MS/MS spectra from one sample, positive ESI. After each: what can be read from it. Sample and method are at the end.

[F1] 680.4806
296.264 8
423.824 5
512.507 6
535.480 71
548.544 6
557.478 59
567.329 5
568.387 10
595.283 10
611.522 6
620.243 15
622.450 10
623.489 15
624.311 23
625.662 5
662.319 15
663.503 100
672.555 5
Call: Tentative composition C42H67NO4P+. Another ion of the same compound would help confirm this. Elutes at 21.1 min.

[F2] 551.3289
383.142 11 C22H24O4P+
439.204 52 C26H32O4P+
495.267 100 C30H40O4P+
551.330 6 C34H48O4P+ (precursor)
Call: Likely formula C34H47O4P ([M+H]+, ion C34H48O4P+). Confidence 0.75. Elutes at 21.2 min.
Structure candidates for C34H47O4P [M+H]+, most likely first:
  bis(2,4-ditert-butylphenyl) phenyl phosphate, CC(C)(C)c1ccc(OP(=O)(Oc2ccccc2)Oc2ccc(C(C)(C)C)cc2C(C)(C)C)c(C(C)(C)C)c1, p=0.28
  CC(C)(C)c1ccc(OP(=O)(Oc2ccc(C(C)(C)C)cc2)Oc2ccc(C(C)(C)C)cc2C(C)(C)C)cc1 (in silico), p=0.03
  none of these, p=0.69

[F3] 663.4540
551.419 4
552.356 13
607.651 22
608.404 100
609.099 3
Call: Composition C42H64O4P+; not identified further. This scan alone may not settle the call. Elutes at 21.3 min.

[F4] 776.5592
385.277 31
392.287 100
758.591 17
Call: Tentative composition C45H79NO7P+. This scan alone may not settle the call. Elutes at 21.4 min.

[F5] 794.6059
184.039 100 C11H6NO2+
526.296 13 C27H45NO7P+
734.593 12
735.562 33
Call: Tentative composition C46H85NO7P+. This scan alone may not settle the call. Confidence 0.70. Elutes at 21.5 min.

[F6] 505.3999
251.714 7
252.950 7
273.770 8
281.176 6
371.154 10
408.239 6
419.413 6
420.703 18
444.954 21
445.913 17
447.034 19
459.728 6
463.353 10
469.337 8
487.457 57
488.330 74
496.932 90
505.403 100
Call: Tentative composition C30H53N2O4+. This scan alone may not settle the call. Some main peaks are unassigned, so the spectrum may be mixed. Elutes at 21.5 min.

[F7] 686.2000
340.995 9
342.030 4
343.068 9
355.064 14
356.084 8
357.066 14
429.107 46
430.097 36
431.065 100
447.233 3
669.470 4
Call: Reads as siloxane background ion. This scan alone may not settle the call. Confidence 0.93. Elutes at 21.7 min.

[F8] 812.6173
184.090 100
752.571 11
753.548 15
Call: Tentative composition C46H87NO8P+. This scan alone may not settle the call. Elutes at 21.8 min.

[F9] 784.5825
146.982 100 C2H5NaO4P+
441.239 6 C21H39NaO6P+
579.536 57
601.518 67
725.511 25 C39H75NaO8P+
784.585 11 C42H84NNaO8P+ (precursor)
Call: Tentative composition C42H84NNaO8P+. Class: Glycerophospholipids. Confidence 0.63. Elutes at 21.9 min.

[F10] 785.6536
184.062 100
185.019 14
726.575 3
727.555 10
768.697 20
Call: Likely formula C45H89N2O6P ([M+H]+, ion C45H90N2O6P+). Class: Sphingolipids. This scan alone may not settle the call. Confidence 0.81. Elutes at 21.9 min.

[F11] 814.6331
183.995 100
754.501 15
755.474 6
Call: Tentative composition C46H89NO8P+. Confidence 0.74. Elutes at 22.0 min.

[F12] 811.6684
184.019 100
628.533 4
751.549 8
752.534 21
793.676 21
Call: Likely formula C47H91N2O6P ([M+H]+, ion C47H92N2O6P+). Class: Sphingolipids. This scan alone may not settle the call. Confidence 0.77. Elutes at 22.1 min.

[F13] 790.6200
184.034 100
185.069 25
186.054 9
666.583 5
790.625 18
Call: Tentative composition C47H84NO8+. This scan alone may not settle the call. Some main peaks are unassigned, so the spectrum may be mixed. Elutes at 22.1 min.

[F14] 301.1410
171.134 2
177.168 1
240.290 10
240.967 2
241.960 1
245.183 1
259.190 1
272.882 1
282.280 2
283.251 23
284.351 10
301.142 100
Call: Tentative composition C16H22NaO4+. This scan alone may not settle the call. Elutes at 22.3 min.

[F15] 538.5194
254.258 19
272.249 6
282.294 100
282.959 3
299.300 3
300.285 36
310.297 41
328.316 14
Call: Composition C34H68NO3+; not identified further. This scan alone may not settle the call. Elutes at 22.4 min.

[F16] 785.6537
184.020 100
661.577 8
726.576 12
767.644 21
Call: Tentative composition C45H90N2O6P+. This scan alone may not settle the call. Elutes at 22.4 min.

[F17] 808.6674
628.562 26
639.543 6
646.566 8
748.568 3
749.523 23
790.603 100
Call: Composition C48H90NO8+; not identified further. This scan alone may not settle the call. Some main peaks are unassigned, so the spectrum may be mixed. Elutes at 22.5 min.

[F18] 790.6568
262.269 36
264.276 7
598.612 4
610.606 100 C43H78O+•
612.610 12
628.635 37
Call: A weak lead: HexCer 42:3;O2, C48H89NO8, [M+H-H2O]+. This scan alone may not settle the call. Confidence 0.53. Elutes at 22.5 min.

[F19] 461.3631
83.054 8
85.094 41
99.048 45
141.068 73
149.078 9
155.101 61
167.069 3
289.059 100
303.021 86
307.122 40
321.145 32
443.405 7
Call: Tentative composition C29H49O4+. This scan alone may not settle the call. Some main peaks are unassigned, so the spectrum may be mixed. Elutes at 22.5 min.

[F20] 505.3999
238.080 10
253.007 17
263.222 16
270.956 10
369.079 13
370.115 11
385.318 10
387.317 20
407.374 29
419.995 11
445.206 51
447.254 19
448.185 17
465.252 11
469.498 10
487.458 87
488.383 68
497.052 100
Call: Tentative composition C30H53N2O4+. This scan alone may not settle the call. Elutes at 22.6 min.

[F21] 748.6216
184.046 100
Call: Tentative composition C42H87NO7P+. Elutes at 22.7 min.

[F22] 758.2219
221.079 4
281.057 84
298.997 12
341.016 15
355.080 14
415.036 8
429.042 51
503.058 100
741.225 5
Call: Reads as siloxane background ion. This scan alone may not settle the call. Confidence 0.93. Elutes at 22.7 min.

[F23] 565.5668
281.296 27 C18H37N2+
282.280 100 C18H36NO+
299.306 46 C18H39N2O+
309.327 27 C20H41N2+
310.311 100 C20H40NO+
327.338 46 C20H43N2O+
565.568 5 C36H73N2O2+ (precursor)
Call: [M+H]+ of C36H72N2O2; probably N-[2-(hexadecanoylamino)ethyl]octadecanamide, CCCCCCCCCCCCCCCCCC(=O)NCCNC(=O)CCCCCCCCCCCCCCC or a near isomer. Class: Fatty Acyls. Confidence 0.73. Elutes at 22.8 min.
Structure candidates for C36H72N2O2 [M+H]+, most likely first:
  N-[2-(hexadecanoylamino)ethyl]octadecanamide, CCCCCCCCCCCCCCCCCC(=O)NCCNC(=O)CCCCCCCCCCCCCCC, p=0.73
  none of these, p=0.27

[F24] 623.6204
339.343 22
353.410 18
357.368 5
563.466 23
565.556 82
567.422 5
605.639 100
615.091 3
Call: Reads as inorganic or metal-containing ion. Confidence 0.80. Elutes at 22.8 min.

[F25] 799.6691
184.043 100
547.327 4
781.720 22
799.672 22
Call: [M+H]+ of SM 41:2;O2, C46H91N2O6P. This scan alone may not settle the call. Confidence 0.90. Elutes at 22.9 min.

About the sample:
Sample origin: Homo sapiens
MS platform: LTQ Velos ETD
Run details: method: LC-MS/MS lipidomics, positive mode; material: cerebrospinal fluid; clinical group: reference population, no known metabolic disease
Dataset: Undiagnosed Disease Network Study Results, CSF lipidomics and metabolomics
